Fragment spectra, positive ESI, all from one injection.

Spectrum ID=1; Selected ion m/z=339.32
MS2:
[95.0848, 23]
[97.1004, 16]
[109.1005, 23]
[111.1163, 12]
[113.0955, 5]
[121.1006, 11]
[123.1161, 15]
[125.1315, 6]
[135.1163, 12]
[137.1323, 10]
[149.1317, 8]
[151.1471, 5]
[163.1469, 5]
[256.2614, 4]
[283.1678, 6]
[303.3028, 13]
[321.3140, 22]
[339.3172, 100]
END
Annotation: By mass alone: 137.1323 C10H17+, 135.1163 C10H15+, 125.1315 C9H17+, 123.1161 C9H15+, 121.1006 C9H13+, 111.1163 C8H15+, 109.1005 C8H13+, 97.1004 C7H13+, 95.0848 C7H11+. Formula: undetermined. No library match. Retention 2003 s.

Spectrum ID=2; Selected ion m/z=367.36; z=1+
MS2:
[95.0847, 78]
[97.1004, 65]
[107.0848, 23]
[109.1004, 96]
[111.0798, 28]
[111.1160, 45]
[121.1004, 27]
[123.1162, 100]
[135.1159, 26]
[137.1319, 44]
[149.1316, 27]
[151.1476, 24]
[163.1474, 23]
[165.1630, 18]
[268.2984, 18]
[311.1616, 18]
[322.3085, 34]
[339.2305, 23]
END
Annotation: By mass alone: 165.1630 C12H21+, 163.1474 C12H19+, 151.1476 C11H19+, 149.1316 C11H17+, 137.1319 C10H17+, 135.1159 C10H15+, 123.1162 C9H15+, 121.1004 C9H13+, 111.1160 C8H15+, 109.1004 C8H13+, 107.0848 C8H11+, 97.1004 C7H13+, 95.0847 C7H11+. Formula: undetermined. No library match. Retention 2005 s.

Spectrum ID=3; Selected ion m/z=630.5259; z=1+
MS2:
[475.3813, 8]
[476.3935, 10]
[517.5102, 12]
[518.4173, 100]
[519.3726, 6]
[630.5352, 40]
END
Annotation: Formula: undetermined. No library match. Retention 2009 s.

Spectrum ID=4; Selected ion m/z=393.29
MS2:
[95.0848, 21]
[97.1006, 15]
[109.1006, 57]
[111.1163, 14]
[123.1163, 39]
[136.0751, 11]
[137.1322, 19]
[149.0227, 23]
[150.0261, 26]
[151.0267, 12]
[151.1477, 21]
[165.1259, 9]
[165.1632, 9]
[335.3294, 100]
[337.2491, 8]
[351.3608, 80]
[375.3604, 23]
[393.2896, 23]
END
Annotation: By mass alone: 165.1632 C12H21+, 151.1477 C11H19+, 137.1322 C10H17+, 123.1163 C9H15+, 111.1163 C8H15+, 109.1006 C8H13+, 97.1006 C7H13+, 95.0848 C7H11+. Formula: undetermined. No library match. Retention 2010 s.

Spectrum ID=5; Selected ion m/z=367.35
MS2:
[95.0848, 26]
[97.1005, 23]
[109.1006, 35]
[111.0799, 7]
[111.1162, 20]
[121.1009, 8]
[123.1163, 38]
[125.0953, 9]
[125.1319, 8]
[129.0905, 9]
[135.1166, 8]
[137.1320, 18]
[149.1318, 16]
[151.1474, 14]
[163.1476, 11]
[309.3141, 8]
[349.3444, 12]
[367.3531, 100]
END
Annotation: By mass alone: 163.1476 C12H19+, 151.1474 C11H19+, 149.1318 C11H17+, 137.1320 C10H17+, 135.1166 C10H15+, 125.1319 C9H17+, 123.1163 C9H15+, 121.1009 C9H13+, 111.1162 C8H15+, 109.1006 C8H13+, 97.1005 C7H13+, 95.0848 C7H11+. Formula: undetermined. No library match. Retention 2070 s.

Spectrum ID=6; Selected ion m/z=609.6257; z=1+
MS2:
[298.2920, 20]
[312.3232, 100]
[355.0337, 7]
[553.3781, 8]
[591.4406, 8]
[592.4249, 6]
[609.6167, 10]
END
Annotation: Formula: undetermined. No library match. Retention 2107 s.

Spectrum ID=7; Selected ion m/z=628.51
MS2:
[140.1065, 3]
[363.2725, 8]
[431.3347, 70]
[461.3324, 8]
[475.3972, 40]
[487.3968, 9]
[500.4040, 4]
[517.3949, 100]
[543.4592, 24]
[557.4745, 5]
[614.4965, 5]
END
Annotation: Formula: undetermined. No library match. Retention 2110 s.

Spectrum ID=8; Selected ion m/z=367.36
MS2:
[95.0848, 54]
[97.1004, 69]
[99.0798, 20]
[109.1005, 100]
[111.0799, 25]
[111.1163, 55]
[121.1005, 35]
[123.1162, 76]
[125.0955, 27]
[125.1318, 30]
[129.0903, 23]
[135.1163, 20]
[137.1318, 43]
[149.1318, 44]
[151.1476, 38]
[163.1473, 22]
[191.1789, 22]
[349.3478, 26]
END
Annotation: By mass alone: 163.1473 C12H19+, 151.1476 C11H19+, 149.1318 C11H17+, 137.1318 C10H17+, 135.1163 C10H15+, 125.1318 C9H17+, 123.1162 C9H15+, 121.1005 C9H13+, 111.1163 C8H15+, 109.1005 C8H13+, 97.1004 C7H13+, 95.0848 C7H11+. Formula: undetermined. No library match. Retention 2150 s.

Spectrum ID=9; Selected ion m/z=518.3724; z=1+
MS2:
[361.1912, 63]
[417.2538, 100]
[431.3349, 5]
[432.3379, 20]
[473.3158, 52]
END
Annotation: Formula: undetermined. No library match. Retention 2154 s.

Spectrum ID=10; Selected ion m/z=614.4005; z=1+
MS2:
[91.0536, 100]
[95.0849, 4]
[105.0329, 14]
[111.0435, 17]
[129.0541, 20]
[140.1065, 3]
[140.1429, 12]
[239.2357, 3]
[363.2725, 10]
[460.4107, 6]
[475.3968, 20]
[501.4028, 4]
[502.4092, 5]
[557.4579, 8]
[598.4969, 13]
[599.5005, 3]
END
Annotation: By mass alone: 140.1429 C9H18N+, 91.0536 C7H7+. Possible markers: 91.0536 (benzyl or tropylium). Formula: undetermined. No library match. Retention 2156 s.

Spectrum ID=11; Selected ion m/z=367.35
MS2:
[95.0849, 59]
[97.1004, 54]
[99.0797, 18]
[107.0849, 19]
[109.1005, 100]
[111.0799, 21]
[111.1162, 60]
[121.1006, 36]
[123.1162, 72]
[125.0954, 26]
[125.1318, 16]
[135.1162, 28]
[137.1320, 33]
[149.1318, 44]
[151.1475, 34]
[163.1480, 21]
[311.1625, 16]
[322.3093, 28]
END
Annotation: By mass alone: 163.1480 C12H19+, 151.1475 C11H19+, 149.1318 C11H17+, 137.1320 C10H17+, 135.1162 C10H15+, 125.1318 C9H17+, 123.1162 C9H15+, 121.1006 C9H13+, 111.1162 C8H15+, 109.1005 C8H13+, 107.0849 C8H11+, 97.1004 C7H13+, 95.0849 C7H11+. Formula: undetermined. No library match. Retention 2215 s.

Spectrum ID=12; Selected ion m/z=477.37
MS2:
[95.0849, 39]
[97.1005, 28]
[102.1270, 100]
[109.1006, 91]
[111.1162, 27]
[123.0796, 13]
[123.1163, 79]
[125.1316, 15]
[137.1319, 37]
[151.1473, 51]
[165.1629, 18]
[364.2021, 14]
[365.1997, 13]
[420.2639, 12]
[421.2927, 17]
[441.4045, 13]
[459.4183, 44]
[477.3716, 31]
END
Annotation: By mass alone: 165.1629 C12H21+, 151.1473 C11H19+, 137.1319 C10H17+, 125.1316 C9H17+, 123.1163 C9H15+, 111.1162 C8H15+, 109.1006 C8H13+, 102.1270 C6H16N+, 97.1005 C7H13+, 95.0849 C7H11+. Formula: undetermined. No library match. Retention 2217 s.

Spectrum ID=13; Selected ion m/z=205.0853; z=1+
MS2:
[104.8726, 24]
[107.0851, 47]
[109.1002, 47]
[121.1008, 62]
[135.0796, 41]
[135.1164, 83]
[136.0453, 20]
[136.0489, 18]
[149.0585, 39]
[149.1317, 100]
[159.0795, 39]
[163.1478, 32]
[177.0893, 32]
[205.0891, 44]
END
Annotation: By mass alone: 107.0851 C8H11+. Formula: undetermined. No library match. Retention 2260 s.

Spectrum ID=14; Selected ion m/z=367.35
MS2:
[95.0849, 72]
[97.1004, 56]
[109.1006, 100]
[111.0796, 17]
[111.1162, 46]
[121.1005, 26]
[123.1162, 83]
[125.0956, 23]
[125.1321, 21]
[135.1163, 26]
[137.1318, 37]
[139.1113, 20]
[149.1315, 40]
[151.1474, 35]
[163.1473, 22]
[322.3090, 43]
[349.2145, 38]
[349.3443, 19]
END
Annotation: By mass alone: 163.1473 C12H19+, 151.1474 C11H19+, 149.1315 C11H17+, 137.1318 C10H17+, 135.1163 C10H15+, 125.1321 C9H17+, 123.1162 C9H15+, 121.1005 C9H13+, 111.1162 C8H15+, 109.1006 C8H13+, 97.1004 C7H13+, 95.0849 C7H11+. Formula: undetermined. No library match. Retention 2284 s.

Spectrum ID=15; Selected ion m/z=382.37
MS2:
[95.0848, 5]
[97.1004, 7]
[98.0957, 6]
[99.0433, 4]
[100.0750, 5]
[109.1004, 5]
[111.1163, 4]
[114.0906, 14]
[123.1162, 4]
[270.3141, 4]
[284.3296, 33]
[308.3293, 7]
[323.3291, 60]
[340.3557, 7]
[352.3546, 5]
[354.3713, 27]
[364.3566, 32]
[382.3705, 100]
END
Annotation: By mass alone: 123.1162 C9H15+, 111.1163 C8H15+, 109.1004 C8H13+, 98.0957 C6H12N+, 97.1004 C7H13+, 95.0848 C7H11+. Formula: undetermined. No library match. Retention 2302 s.

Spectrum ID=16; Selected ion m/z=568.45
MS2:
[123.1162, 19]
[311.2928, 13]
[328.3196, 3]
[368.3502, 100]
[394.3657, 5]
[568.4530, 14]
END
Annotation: By mass alone: 123.1162 C9H15+. Formula: undetermined. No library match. Retention 2304 s.

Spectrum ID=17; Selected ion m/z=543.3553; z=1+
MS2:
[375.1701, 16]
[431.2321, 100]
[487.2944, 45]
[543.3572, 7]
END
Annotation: Formula: undetermined. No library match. Retention 2312 s.

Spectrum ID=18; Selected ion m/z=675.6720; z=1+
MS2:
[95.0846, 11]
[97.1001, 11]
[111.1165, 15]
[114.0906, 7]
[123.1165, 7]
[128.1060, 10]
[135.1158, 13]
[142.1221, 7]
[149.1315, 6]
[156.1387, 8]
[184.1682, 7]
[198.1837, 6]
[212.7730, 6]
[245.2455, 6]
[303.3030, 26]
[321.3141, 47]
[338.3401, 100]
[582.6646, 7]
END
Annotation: The ion at 338.3401 would be the monomer if this is a proton-bound dimer. By mass alone: 149.1315 C11H17+, 135.1158 C10H15+, 123.1165 C9H15+, 111.1165 C8H15+, 97.1001 C7H13+, 95.0846 C7H11+. Formula: undetermined. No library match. Retention 2323 s.

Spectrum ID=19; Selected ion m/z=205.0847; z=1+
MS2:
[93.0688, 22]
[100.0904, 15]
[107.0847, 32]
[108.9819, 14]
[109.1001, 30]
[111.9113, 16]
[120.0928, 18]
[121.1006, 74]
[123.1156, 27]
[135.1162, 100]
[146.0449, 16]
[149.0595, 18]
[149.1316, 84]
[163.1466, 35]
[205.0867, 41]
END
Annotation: By mass alone: 121.1006 C9H13+, 107.0847 C8H11+, 93.0688 C7H9+. Formula: undetermined. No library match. Retention 2326 s.

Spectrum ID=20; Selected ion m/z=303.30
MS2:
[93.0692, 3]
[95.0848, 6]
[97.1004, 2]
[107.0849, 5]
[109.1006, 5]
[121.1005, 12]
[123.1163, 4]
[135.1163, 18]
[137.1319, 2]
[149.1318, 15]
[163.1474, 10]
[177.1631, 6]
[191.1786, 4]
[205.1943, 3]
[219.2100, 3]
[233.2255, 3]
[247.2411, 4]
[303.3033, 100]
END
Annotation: By mass alone: 97.1004 C7H13+, 95.0848 C7H11+, 93.0692 C7H9+. Formula: undetermined. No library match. Retention 2329 s.

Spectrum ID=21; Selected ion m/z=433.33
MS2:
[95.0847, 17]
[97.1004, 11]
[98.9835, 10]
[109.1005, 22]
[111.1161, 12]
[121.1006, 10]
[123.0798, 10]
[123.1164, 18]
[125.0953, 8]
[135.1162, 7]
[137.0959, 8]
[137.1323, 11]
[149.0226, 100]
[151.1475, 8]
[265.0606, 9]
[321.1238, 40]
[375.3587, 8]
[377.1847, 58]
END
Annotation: By mass alone: 151.1475 C11H19+, 137.1323 C10H17+, 137.0959 C9H13O+, 135.1162 C10H15+, 123.1164 C9H15+, 121.1006 C9H13+, 111.1161 C8H15+, 109.1005 C8H13+, 97.1004 C7H13+, 95.0847 C7H11+. Formula: undetermined. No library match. Retention 2337 s.

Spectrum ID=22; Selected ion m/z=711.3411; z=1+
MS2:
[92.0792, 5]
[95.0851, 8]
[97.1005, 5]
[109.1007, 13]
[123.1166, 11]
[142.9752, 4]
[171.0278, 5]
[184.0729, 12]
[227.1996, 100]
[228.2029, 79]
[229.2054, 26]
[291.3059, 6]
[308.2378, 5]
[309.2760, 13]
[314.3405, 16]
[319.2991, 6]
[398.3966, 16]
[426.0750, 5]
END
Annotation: By mass alone: 123.1166 C9H15+, 109.1007 C8H13+, 97.1005 C7H13+, 95.0851 C7H11+. Formula: undetermined. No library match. Retention 2433 s.

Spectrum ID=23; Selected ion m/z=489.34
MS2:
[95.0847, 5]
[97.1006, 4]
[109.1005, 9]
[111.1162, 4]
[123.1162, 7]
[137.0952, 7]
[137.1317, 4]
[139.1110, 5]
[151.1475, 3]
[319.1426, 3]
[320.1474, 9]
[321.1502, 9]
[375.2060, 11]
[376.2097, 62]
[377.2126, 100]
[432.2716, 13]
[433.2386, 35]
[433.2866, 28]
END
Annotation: By mass alone: 123.1162 C9H15+, 109.1005 C8H13+. Formula: undetermined. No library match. Retention 2502 s.

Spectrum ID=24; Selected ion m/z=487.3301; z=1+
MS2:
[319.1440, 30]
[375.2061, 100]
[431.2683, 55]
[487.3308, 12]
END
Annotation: Formula: undetermined. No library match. Retention 2517 s.

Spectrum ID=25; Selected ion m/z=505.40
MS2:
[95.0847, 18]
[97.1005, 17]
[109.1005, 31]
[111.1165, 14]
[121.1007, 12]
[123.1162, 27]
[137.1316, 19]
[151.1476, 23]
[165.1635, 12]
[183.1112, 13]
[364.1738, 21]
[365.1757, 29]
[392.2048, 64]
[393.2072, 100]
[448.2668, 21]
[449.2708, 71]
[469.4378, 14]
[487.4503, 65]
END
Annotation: By mass alone: 165.1635 C12H21+, 151.1476 C11H19+, 137.1316 C10H17+, 123.1162 C9H15+, 121.1007 C9H13+, 111.1165 C8H15+, 109.1005 C8H13+, 97.1005 C7H13+, 95.0847 C7H11+. Formula: undetermined. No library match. Retention 2548 s.

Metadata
Sample origin: Homo sapiens
Instrument: LTQ Orbitrap Velos
Treatment: icMERS-CoV infection
Method: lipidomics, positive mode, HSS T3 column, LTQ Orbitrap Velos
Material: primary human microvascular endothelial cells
Extract: MPLEx chloroform phase (lipids)
Time: 48 h
Study: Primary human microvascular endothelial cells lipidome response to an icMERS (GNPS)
